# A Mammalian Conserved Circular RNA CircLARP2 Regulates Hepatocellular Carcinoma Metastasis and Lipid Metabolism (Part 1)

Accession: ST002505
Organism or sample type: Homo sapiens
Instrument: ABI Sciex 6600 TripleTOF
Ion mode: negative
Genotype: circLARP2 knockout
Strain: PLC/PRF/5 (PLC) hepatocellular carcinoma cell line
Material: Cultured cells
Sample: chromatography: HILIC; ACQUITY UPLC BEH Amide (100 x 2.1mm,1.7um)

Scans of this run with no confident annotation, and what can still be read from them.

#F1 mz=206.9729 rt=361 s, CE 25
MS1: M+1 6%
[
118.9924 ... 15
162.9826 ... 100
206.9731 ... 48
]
Reads as inorganic or metal-containing ion. This scan alone may not settle the call.

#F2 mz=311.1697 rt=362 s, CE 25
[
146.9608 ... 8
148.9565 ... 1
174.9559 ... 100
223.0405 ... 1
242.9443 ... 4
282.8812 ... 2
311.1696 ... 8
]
Best ion formula, uncertain: C17H27O3S-. This spectrum alone may not be enough to confirm it. Some main peaks are unassigned, so the spectrum may be mixed. The spectrum may be mixed.

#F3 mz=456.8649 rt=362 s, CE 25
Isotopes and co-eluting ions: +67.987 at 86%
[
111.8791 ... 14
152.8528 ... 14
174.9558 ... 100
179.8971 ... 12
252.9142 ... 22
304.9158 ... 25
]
Reads as inorganic or metal-containing ion.

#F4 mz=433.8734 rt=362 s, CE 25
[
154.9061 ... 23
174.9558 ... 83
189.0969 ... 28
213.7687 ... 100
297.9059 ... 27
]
Reads as inorganic or metal-containing ion.

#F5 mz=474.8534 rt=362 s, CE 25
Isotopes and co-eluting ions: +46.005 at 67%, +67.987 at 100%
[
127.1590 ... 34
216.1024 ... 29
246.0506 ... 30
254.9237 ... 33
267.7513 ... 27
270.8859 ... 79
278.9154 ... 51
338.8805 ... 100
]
Reads as inorganic or metal-containing ion.

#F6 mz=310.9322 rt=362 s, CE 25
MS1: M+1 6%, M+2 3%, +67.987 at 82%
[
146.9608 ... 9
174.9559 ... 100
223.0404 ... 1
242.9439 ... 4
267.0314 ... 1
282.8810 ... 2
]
Reads as inorganic or metal-containing ion.

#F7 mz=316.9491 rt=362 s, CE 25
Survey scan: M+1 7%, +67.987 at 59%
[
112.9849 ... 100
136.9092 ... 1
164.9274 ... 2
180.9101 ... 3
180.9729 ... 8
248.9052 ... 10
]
Reads as inorganic or metal-containing ion.

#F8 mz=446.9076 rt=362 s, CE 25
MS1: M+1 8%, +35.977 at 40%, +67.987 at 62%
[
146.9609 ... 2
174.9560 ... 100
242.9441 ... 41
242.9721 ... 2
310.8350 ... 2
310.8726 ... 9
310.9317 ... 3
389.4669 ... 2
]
Reads as inorganic or metal-containing ion.
